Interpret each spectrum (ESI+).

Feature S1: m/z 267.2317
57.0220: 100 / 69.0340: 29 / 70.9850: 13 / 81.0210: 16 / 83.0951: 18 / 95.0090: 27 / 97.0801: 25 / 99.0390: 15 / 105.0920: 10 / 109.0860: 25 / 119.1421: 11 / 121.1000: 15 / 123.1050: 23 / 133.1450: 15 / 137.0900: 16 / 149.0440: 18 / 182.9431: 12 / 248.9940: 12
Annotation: Tentative composition C17H31O2+. Some main peaks are unassigned, so the spectrum may be mixed. Observed at 53.5 min.

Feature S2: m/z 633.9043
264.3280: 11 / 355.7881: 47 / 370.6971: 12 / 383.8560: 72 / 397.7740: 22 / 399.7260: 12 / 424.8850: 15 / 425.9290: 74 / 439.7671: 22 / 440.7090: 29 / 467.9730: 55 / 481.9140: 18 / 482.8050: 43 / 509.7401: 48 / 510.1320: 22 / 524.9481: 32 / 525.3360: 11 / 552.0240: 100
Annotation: Reads as inorganic or metal-containing ion. Observed at 53.4 min.

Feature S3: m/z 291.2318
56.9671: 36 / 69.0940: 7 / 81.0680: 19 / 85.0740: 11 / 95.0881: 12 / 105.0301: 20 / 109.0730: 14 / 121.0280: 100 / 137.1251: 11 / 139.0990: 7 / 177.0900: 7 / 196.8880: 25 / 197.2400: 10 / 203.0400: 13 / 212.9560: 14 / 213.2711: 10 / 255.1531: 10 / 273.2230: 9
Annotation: Composition C19H31O2+; not identified further. Observed at 53.6 min.

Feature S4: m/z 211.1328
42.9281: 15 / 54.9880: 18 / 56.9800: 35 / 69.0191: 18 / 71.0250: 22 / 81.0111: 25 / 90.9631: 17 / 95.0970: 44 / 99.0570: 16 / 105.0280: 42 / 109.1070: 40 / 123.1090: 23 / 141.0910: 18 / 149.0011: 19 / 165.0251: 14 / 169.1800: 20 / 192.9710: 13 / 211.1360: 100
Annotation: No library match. No confident formula. Observed at 53.6 min.

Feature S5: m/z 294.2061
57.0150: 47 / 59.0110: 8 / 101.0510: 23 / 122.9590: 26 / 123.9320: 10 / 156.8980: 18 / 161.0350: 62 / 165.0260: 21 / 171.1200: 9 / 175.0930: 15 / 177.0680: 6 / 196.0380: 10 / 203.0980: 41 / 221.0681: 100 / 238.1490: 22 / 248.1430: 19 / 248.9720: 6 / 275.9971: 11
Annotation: Tentative composition C17H28NO3+. Some main peaks are unassigned, so the spectrum may be mixed. Observed at 53.4 min.

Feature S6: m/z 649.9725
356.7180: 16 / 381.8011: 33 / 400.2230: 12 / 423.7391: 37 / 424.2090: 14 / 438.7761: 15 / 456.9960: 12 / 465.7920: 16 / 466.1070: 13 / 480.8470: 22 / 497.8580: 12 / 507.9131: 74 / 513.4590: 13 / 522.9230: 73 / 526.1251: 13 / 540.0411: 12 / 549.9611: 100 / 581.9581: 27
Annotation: Reads as inorganic or metal-containing ion. Observed at 53.6 min.

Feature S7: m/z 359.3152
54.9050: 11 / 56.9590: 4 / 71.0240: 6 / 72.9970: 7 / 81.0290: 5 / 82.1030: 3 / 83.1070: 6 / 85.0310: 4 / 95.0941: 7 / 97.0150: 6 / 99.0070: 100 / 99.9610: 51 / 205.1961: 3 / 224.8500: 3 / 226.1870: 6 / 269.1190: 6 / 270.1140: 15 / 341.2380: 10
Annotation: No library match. No confident formula. Observed at 53.5 min.

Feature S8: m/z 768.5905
102.0171: 3 / 147.0300: 2 / 184.1090: 100 C6H19NO3P+ / 185.0040: 4 / 341.2380: 8 / 612.9720: 2 / 627.5781: 15
Annotation: Tentative composition C44H83NO7P+. Class: Glycerophospholipids. Observed at 53.4 min.

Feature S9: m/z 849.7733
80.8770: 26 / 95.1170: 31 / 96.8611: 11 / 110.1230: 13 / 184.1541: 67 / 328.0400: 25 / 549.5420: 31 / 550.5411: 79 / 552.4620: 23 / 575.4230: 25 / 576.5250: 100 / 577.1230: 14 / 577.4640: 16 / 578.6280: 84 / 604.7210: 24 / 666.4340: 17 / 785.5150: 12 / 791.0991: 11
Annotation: Tentative composition C53H102NO6+. The selected precursor is its M+1 isotope peak. Observed at 53.5 min.

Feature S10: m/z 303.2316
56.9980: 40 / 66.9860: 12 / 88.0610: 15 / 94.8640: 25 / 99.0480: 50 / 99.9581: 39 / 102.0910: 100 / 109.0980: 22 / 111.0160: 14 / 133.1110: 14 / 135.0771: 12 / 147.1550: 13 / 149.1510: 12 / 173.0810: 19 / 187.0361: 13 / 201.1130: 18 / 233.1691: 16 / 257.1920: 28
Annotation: Tentative composition C20H31O2+. Some main peaks are unassigned, so the spectrum may be mixed. Observed at 53.5 min.

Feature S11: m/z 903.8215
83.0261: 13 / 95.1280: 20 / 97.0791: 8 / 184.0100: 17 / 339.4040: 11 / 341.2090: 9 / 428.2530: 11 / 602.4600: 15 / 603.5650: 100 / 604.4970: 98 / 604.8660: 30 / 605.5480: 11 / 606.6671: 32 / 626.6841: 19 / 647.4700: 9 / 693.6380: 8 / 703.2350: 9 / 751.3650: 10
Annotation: Tentative composition C57H108NO6+. The selected precursor is its M+1 isotope peak. Observed at 53.5 min.

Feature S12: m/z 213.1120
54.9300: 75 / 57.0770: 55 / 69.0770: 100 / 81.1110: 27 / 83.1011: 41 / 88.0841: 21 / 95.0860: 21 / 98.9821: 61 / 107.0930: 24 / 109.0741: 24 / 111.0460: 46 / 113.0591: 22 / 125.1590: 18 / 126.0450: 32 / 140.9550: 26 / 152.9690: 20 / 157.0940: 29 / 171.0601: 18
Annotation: Tentative composition C11H17O4+. This spectrum alone may not be enough to confirm it. Some main peaks are unassigned, so the spectrum may be mixed. Observed at 53.4 min.

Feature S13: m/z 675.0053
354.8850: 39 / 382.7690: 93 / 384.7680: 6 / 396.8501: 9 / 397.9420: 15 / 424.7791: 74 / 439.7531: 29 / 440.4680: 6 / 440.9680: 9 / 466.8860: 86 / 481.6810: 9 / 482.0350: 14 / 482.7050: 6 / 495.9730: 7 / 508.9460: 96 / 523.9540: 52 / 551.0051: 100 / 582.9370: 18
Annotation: Reads as inorganic or metal-containing ion. Observed at 53.5 min.

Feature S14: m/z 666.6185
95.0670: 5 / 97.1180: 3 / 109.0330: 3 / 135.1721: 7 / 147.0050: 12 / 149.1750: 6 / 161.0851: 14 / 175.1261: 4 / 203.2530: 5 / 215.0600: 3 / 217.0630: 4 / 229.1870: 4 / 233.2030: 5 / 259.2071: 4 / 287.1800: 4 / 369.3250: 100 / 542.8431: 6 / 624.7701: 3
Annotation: Tentative composition C45H80NO2+. This scan alone may not settle the call. Some main peaks are unassigned, so the spectrum may be mixed. Observed at 53.6 min.

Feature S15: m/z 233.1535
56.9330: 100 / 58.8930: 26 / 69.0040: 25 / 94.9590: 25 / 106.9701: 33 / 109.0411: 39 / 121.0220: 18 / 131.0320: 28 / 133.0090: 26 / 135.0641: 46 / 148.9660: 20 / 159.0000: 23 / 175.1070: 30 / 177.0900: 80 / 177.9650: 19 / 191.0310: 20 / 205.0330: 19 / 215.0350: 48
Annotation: Tentative composition C15H21O2+. Observed at 53.6 min.

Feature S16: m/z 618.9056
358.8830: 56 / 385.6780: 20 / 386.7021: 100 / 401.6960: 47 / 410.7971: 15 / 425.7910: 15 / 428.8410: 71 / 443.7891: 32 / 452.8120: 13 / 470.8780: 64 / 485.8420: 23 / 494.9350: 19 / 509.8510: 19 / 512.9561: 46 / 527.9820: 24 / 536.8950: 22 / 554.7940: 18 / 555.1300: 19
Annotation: Reads as inorganic or metal-containing ion. Observed at 53.4 min.

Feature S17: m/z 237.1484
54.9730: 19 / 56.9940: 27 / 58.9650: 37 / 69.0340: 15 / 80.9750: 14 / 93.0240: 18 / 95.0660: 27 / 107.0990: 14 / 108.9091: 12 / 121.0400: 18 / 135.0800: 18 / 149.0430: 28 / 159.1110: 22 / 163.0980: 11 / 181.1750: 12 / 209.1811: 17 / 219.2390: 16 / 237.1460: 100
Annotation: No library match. No confident formula. Observed at 53.5 min.

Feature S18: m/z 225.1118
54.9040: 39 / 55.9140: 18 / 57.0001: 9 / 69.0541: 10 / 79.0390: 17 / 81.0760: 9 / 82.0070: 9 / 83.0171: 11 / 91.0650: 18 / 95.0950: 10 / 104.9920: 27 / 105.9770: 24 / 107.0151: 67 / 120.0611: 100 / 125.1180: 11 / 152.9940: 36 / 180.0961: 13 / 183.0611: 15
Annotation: Composition C12H17O4+; not identified further. This scan alone may not settle the call. Some main peaks are unassigned, so the spectrum may be mixed. Observed at 53.4 min.

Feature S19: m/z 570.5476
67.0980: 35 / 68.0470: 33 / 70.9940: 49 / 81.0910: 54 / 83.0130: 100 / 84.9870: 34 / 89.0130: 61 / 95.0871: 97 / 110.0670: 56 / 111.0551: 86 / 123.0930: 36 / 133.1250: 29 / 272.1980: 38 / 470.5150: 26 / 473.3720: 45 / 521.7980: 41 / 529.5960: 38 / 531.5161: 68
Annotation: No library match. No confident formula. Observed at 53.5 min.

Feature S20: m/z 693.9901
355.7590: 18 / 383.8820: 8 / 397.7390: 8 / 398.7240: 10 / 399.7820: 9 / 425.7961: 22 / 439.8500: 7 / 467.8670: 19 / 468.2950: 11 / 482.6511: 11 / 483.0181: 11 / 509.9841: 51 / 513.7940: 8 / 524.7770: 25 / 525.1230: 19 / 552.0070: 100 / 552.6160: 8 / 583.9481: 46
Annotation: Reads as inorganic or metal-containing ion. Observed at 53.5 min.

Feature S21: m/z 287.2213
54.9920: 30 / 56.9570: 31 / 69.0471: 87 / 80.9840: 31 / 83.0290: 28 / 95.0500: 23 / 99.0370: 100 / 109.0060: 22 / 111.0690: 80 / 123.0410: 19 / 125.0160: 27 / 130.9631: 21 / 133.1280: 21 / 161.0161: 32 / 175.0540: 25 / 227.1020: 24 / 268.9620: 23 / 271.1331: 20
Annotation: Tentative composition C16H31O4+. This scan alone may not settle the call. Some main peaks are unassigned, so the spectrum may be mixed. Observed at 53.5 min.

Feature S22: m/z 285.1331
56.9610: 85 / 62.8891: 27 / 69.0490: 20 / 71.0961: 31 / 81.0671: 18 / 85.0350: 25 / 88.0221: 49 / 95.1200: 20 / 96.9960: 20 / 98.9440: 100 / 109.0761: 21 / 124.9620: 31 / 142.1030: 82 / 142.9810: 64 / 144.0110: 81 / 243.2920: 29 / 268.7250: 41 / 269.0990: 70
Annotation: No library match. No confident formula. Observed at 53.6 min.

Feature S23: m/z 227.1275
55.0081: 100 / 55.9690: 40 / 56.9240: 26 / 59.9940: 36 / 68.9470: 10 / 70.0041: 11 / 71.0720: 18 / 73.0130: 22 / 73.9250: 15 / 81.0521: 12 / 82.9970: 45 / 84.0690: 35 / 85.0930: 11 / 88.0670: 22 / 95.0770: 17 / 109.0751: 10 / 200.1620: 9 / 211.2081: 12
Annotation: Tentative composition C12H19O4+. This scan alone may not settle the call. Some main peaks are unassigned, so the spectrum may be mixed. Observed at 53.4 min.

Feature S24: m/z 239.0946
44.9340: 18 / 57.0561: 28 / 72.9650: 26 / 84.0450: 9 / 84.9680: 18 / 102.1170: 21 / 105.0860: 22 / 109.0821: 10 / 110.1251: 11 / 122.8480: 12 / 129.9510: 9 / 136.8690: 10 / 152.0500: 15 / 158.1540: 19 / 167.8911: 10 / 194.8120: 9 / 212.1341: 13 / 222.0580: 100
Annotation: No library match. No confident formula. Observed at 53.5 min.

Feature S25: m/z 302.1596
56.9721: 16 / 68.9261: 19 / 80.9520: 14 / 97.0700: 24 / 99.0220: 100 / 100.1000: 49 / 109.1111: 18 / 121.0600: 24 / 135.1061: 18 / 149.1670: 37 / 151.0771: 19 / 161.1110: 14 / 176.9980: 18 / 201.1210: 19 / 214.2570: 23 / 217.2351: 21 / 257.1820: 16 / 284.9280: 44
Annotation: Composition C14H24NO6+; not identified further. This scan alone may not settle the call. Some main peaks are unassigned, so the spectrum may be mixed. Observed at 53.6 min.

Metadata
Sample origin: Homo sapiens
Instrument: Orbitrap Eclipse
Run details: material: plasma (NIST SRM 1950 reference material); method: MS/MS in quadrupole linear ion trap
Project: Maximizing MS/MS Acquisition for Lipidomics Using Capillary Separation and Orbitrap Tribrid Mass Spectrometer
